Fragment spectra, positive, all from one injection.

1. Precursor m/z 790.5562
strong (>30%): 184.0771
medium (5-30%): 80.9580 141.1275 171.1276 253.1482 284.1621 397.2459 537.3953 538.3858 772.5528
Ion formula probably C42H81NO10P+. RT = 529 s

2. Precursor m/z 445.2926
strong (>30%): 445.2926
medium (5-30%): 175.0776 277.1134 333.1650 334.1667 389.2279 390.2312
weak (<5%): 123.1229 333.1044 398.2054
Ion formula probably C25H42NaO5+. This ion alone may not settle the call. RT = 544 s

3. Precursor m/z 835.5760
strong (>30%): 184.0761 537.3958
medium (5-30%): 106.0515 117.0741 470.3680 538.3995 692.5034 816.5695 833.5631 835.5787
Ion formula probably C43H84N2O11P+. This scan alone may not settle the call. RT = 482 s

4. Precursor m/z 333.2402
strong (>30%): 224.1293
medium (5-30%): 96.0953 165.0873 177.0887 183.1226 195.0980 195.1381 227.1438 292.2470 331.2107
No confident match or formula. RT = 514 s

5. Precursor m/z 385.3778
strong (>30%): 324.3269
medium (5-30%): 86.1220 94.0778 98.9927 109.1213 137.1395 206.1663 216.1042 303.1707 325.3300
Ion formula probably C23H49N2O2+. This scan alone may not settle the call. RT = 464 s.
Chance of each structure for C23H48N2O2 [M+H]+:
- 13% N,N-dimethyl-3-(octadecanoylamino)propan-1-amine oxide, CCCCCCCCCCCCCCCCCC(=O)NCCC[N+](C)(C)[O-]
- 87% something else

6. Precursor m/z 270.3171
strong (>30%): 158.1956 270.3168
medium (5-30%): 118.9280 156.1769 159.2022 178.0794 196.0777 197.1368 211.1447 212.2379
Ion formula probably C18H40N+. This scan alone may not settle the call. RT = 397 s

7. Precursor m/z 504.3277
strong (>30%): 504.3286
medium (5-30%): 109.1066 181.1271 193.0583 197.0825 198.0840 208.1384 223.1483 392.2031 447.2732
Ion formula probably C27H47NNaO6+. This scan alone may not settle the call. RT = 524 s

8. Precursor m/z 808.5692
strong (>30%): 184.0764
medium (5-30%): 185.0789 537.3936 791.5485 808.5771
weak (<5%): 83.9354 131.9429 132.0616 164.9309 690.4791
Likely formula C42H82NO11P ([M+H]+, ion C42H83NO11P+). RT = 473 s.
Chance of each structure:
- 47% CCCCCCCCCCCCCCCC(=O)OCC(COP(=O)([O-])OCC[N+](C)(C)C)OC(=O)CCCCCCCC1OOC(CCCCCCCC)O1 as [M+H]+
- 3% CCCCCCCCCCCCCCCC(=O)OCC(COP(=O)(O)OCC[N+](C)(C)C)OC(=O)CCCCCCCC1OOOC1CCCCCCCC as [M]+
- 50% something else

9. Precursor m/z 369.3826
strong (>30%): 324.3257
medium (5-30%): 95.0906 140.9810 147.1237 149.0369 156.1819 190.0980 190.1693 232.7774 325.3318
Ion formula probably C23H49N2O+. RT = 503 s

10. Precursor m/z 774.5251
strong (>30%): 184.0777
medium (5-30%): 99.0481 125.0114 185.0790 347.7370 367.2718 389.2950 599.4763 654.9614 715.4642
Ion formula probably C41H77NO10P+. This scan alone may not settle the call. Some main peaks are unassigned, so the spectrum may be mixed. RT = 536 s

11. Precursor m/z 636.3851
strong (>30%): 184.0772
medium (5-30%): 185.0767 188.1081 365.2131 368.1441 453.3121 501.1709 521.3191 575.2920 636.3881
Ion formula probably C31H59NO10P+. This scan alone may not settle the call. RT = 428 s

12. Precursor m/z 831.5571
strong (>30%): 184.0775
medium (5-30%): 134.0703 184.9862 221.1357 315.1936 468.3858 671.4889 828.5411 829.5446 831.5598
Ion formula probably C44H81NO11P+. What was isolated is the M+1 isotope of that ion. RT = 535 s

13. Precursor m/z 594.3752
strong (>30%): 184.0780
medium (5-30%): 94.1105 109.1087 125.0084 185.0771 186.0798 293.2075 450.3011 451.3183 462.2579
Ion formula probably C29H57NO9P+. This scan alone may not settle the call. Some main peaks are unassigned, so the spectrum may be mixed. RT = 440 s

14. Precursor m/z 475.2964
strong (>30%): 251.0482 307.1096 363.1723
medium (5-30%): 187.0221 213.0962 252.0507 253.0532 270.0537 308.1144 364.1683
Ion formula probably C28H44O4P+. RT = 523 s

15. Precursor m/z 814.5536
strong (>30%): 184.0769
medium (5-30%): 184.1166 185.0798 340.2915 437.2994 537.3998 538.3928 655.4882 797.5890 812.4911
Ion formula probably C44H81NO10P+. This scan alone may not settle the call. RT = 524 s

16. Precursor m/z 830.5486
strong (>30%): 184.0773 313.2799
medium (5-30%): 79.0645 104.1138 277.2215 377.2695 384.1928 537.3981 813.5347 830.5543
Composition C44H81NO11P+; not identified further. This scan alone may not settle the call. RT = 488 s

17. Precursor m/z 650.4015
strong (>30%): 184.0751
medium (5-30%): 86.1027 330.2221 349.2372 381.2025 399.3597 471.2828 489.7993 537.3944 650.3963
Ion formula probably C32H61NO10P+. Class: Glycerophospholipids. RT = 426 s

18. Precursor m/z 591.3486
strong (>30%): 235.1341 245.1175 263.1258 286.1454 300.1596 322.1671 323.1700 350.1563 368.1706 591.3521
No annotation. RT = 547 s

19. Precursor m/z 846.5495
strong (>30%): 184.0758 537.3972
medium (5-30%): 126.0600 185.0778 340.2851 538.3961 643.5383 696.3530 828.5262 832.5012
Ion formula probably C44H81NO12P+. This scan alone may not settle the call. RT = 485 s

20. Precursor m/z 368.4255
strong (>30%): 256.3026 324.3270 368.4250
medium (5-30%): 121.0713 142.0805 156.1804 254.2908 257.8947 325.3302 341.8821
Ion formula probably C25H54N+. This scan alone may not settle the call. Some main peaks are unassigned, so the spectrum may be mixed. RT = 498 s

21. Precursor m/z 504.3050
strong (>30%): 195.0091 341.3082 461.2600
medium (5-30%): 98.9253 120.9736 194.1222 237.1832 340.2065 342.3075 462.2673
Composition C23H48NNaO7P+; not identified further. RT = 445 s

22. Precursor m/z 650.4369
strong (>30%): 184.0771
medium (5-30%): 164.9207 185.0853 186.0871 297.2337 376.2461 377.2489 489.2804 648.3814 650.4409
Ion formula probably C33H65NO9P+. This scan alone may not settle the call. RT = 472 s

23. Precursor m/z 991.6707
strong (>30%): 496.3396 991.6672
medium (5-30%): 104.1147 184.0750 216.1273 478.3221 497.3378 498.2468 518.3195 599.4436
Composition C48H101N2O14P2+; not identified further. This scan alone may not settle the call. RT = 410 s

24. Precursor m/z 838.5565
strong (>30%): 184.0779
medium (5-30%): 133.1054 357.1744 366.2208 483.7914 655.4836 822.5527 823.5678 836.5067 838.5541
Ion formula probably C46H81NO10P+. Some main peaks are unassigned, so the spectrum may be mixed. RT = 546 s

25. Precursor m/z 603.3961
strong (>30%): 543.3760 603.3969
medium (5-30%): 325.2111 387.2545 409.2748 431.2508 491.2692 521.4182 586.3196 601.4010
Precursor loses C2H4O2 to 543.3760. RT = 533 s

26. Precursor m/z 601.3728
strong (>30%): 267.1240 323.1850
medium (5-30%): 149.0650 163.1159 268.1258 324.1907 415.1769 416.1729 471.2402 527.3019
Likely formula C35H52O8 ([M+H]+, ion C35H53O8+). RT = 517 s.
Chance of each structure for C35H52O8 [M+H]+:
- 12% CC(C)(C)c1cc(CCC(=O)OCC(CO)(CO)COC(=O)CCc2cc(C(C)(C)C)c(O)c(C(C)(C)C)c2)ccc1O (in silico)
- 88% something else

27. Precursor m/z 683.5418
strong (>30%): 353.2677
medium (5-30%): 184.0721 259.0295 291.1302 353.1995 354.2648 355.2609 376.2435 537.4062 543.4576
Composition C38H76NaO8+; not identified further. This scan alone may not settle the call. RT = 504 s

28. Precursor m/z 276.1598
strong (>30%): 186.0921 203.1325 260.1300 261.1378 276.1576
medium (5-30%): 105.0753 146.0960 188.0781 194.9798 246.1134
Ion formula probably C16H22NO3+. This scan alone may not settle the call. Some main peaks are unassigned, so the spectrum may be mixed. RT = 405 s

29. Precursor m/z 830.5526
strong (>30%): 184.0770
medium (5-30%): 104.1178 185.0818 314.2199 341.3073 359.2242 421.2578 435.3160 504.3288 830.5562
Ion formula probably C44H81NO11P+. RT = 532 s

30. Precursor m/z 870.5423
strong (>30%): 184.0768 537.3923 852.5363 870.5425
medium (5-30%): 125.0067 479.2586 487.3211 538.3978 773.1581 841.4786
Ion formula probably C46H81NO12P+. This scan alone may not settle the call. RT = 468 s

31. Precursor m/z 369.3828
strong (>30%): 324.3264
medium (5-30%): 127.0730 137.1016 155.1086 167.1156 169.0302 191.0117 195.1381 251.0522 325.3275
Likely formula C23H48N2O ([M+H]+, ion C23H49N2O+). RT = 472 s.
Chance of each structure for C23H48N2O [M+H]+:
- 46% Stearamidopropyl dimethylamine, CCCCCCCCCCCCCCCCCC(=O)NCCCN(C)C
- 10% N-[3-(dimethylamino)propyl]-16-methylheptadecanamide, CC(C)CCCCCCCCCCCCCCC(=O)NCCCN(C)C
- 5% N-[1-(dimethylamino)propan-2-yl]octadecanamide, CCCCCCCCCCCCCCCCCC(=O)NC(C)CN(C)C
- 39% something else

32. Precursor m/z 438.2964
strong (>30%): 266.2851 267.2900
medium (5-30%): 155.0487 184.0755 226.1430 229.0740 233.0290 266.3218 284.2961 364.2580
Likely the lipid LPE O-16:1 (C21H44NO6P, [M+H]+). This scan alone may not settle the call. RT = 419 s

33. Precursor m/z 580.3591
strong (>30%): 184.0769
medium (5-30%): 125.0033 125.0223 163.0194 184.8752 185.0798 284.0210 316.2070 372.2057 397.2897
Ion formula probably C28H55NO9P+. This scan alone may not settle the call. RT = 423 s

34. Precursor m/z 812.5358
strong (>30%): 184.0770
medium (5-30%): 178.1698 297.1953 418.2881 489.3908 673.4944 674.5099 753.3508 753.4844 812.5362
Ion formula probably C42H80NNaO10P+. This scan alone may not settle the call. RT = 535 s

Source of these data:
Species: Mus musculus
Acquired on: maXis
This injection: extract: ethanol-water (9:1); health: healthy; sex: female; genotype: specific pathogen free; method: extraction ethanol-water (9:1); C18 positive ESI
Project: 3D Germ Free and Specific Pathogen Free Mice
Tags: mouse
